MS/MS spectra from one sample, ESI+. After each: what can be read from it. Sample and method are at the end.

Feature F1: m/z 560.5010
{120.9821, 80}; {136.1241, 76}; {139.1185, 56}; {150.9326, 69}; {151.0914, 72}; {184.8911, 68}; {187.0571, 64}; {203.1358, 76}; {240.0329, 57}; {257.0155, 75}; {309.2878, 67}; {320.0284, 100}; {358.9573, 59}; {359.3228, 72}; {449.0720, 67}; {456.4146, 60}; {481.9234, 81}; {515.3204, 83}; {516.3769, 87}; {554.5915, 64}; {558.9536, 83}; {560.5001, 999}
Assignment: Ion formula C34H67NNaO3+; adduct and structure open. Another ion of the same compound would help confirm this. RT = 12.5 min

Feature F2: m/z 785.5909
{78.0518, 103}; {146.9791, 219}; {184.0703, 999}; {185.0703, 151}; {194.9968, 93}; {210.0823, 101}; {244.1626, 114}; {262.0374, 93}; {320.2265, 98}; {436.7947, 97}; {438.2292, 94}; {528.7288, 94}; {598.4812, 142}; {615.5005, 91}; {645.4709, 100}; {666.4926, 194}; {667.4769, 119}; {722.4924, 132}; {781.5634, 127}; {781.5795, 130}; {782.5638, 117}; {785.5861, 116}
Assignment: Tentative composition C44H83NO8P+. What was isolated is the M+1 isotope of that ion. RT = 11.1 min

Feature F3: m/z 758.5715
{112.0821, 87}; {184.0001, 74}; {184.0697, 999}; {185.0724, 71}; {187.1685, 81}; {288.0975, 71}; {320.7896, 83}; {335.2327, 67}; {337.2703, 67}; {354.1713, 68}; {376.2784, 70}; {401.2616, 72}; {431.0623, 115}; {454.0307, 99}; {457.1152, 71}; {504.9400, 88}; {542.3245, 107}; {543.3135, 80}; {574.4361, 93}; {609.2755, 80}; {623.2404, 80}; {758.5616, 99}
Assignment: Tentative composition C42H81NO8P+. RT = 6.5 min

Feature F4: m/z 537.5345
{101.0673, 93}; {132.0996, 79}; {165.1233, 75}; {174.1430, 92}; {184.0678, 70}; {221.1822, 86}; {238.1949, 83}; {254.2478, 81} = C16H32NO+; {254.2823, 78} = C17H36N+; {256.2600, 89}; {264.2588, 82}; {281.2932, 243} = C18H37N2+; {282.2778, 999} = C18H36NO+; {283.2814, 298}; {285.3044, 81}; {299.3027, 440} = C18H39N2O+; {300.3062, 260}; {335.3097, 82}; {339.3479, 70}; {363.1760, 96}; {426.7816, 98}; {497.2739, 91}
Assignment: Tentative composition C34H69N2O2+. RT = 10.5 min.
Structure candidates for C34H68N2O2 [M+H]+, most likely first: N-[2-(hexadecanoylamino)ethyl]hexadecanamide, CCCCCCCCCCCCCCCC(=O)NCCNC(=O)CCCCCCCCCCCCCCC: 27%; none of these: 73%

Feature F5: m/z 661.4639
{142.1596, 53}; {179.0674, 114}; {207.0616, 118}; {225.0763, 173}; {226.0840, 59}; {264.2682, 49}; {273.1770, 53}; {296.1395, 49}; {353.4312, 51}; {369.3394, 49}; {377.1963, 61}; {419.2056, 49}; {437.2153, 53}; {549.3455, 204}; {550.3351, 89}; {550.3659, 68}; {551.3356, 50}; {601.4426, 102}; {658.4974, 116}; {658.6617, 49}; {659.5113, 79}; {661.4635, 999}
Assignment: Tentative composition C37H66NaO8+. Another ion of the same compound would help confirm this. RT = 11.3 min

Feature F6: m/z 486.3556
{93.0623, 57}; {110.1105, 57}; {111.0810, 69} = C7H11O+; {137.0884, 73}; {138.1051, 78}; {223.1167, 54}; {234.8990, 57}; {244.1039, 125}; {256.1781, 55}; {262.1039, 273} = C12H17NNaO4+; {263.1030, 59}; {265.2645, 61}; {351.6845, 56}; {370.7237, 77}; {374.2290, 697} = C20H33NNaO4+; {375.2328, 150}; {376.2426, 56} = C20H35NNaO4+; {417.3802, 62}; {444.2241, 55}; {470.4503, 62}; {484.3735, 74}; {486.3562, 999} = precursor
Assignment: Likely formula C28H49NO4 ([M+Na]+, ion C28H49NNaO4+). Class: Fatty Acyls. Another ion of the same compound would help confirm this. RT = 9.9 min

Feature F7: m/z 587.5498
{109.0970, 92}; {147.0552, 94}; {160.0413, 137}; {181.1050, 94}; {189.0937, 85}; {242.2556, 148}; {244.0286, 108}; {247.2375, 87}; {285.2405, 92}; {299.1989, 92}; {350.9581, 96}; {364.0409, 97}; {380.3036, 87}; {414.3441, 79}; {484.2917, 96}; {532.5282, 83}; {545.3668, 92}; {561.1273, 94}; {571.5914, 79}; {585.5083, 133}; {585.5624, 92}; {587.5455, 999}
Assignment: Tentative composition C36H72N2NaO2+. Another ion of the same compound would help confirm this. RT = 10.9 min

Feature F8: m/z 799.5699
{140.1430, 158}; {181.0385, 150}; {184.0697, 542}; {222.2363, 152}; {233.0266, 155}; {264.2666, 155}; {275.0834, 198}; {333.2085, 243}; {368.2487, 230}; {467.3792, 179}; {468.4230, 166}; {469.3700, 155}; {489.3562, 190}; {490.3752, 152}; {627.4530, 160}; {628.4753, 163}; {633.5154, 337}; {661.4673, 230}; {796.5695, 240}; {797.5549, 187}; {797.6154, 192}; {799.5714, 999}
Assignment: Small ions: 140.1430 C9H18N+. RT = 11.6 min

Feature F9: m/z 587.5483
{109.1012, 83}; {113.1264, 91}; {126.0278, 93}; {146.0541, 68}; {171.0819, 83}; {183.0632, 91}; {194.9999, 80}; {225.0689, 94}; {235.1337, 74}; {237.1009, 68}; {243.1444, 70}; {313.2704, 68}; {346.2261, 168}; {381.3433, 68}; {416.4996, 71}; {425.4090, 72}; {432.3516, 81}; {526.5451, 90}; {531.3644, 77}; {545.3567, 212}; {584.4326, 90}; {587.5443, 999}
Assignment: Ion formula C36H72N2NaO2+; adduct and structure open. Another ion of the same compound would help confirm this. RT = 10.3 min

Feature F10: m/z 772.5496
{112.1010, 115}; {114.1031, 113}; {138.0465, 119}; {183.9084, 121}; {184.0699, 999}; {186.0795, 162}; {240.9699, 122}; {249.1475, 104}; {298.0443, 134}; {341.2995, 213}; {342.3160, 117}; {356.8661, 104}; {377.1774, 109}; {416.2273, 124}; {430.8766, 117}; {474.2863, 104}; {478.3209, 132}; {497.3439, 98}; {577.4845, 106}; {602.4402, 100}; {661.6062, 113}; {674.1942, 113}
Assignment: Tentative composition C42H79NO9P+. RT = 7.3 min

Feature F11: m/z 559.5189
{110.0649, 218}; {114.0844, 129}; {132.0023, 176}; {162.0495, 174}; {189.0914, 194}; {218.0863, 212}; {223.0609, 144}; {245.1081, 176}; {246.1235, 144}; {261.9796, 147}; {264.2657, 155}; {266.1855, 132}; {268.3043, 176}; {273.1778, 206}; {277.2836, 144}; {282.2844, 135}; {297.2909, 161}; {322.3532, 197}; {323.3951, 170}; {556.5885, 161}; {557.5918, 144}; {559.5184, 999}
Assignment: Tentative composition C34H68N2NaO2+. Another ion of the same compound would help confirm this. RT = 11.6 min

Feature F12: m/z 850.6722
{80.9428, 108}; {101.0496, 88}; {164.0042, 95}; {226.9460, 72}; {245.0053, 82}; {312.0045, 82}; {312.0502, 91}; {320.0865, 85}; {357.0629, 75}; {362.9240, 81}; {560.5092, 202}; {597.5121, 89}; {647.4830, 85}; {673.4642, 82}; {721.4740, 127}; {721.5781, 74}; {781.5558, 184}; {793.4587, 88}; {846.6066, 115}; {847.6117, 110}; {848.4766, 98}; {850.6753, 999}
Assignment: Ion formula C48H93NNaO9+; adduct and structure open. Another ion of the same compound would help confirm this. RT = 12.6 min

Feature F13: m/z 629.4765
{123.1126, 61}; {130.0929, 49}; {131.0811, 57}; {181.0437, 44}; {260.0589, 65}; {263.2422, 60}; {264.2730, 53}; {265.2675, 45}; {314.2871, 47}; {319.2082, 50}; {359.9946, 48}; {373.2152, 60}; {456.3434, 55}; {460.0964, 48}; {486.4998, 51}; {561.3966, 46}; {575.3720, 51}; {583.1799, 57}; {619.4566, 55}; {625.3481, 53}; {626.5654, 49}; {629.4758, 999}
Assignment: Tentative composition C37H66NaO6+. Another ion of the same compound would help confirm this. RT = 11.2 min

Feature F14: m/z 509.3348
{100.9453, 113}; {125.0098, 95}; {134.9992, 90}; {143.0878, 118}; {149.8477, 99}; {159.1145, 87}; {172.1234, 106}; {176.0653, 102}; {184.0711, 999}; {185.0749, 165}; {226.1795, 92} = C13H24NO2+; {236.9669, 88}; {318.9447, 92}; {334.2691, 87}; {350.2134, 111}; {384.0534, 92}; {387.3718, 92}; {407.2569, 101}; {410.4241, 101}; {448.2213, 116}; {467.2306, 104}; {479.1997, 113}
Assignment: Tentative composition C24H50N2O7P+. This scan alone may not settle the call. RT = 6.3 min.
Structure candidates for C24H49N2O7P [M+H]+, most likely first: CCCCCCCCCCCCCCCC(=O)NC(COP(=O)([O-])OCC[N+](C)(C)C)C(=O)O: 24%; none of these: 76%

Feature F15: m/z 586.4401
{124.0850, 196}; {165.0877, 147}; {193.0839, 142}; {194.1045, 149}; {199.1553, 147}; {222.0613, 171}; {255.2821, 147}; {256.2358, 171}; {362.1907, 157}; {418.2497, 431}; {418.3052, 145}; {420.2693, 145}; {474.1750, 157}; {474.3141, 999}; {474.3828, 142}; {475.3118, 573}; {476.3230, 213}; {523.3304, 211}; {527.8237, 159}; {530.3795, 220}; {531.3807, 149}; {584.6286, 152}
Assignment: Tentative composition C38H56N3O2+. This scan alone may not settle the call. RT = 11.7 min

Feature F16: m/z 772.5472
{123.1100, 112}; {125.0520, 144}; {181.0539, 103}; {183.8383, 95}; {184.0711, 999}; {317.2109, 95} = C20H29O3+; {339.2995, 125}; {341.2062, 116} = C15H34O6P+; {385.1760, 99}; {406.7474, 116}; {441.3709, 110} = C30H49O2+; {485.2902, 112}; {490.3027, 120}; {495.1714, 103}; {512.3551, 108}; {533.4086, 95} = C33H58O3P+; {544.3309, 135}; {567.1462, 108}; {633.7453, 103}; {645.3021, 127}; {768.6128, 110}; {772.5481, 268} = precursor
Assignment: A weak lead: PC 34:2;O2, C42H80NO10P, [M+H-H2O]+. RT = 7.0 min

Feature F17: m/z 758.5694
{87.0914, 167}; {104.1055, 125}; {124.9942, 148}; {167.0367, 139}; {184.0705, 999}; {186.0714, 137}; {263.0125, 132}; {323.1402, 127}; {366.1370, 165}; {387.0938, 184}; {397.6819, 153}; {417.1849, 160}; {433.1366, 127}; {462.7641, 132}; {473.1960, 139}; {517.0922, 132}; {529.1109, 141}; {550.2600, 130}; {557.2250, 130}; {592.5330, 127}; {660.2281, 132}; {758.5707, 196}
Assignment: Tentative composition C42H81NO8P+. RT = 6.6 min

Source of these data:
Study organism: Homo sapiens
Instrument: maXis
Preparation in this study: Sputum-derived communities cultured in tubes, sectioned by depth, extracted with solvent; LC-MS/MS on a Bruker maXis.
Material: sputum culture section
Treatment: tobramycin
Project: 3D WinCF Tubes
Accession: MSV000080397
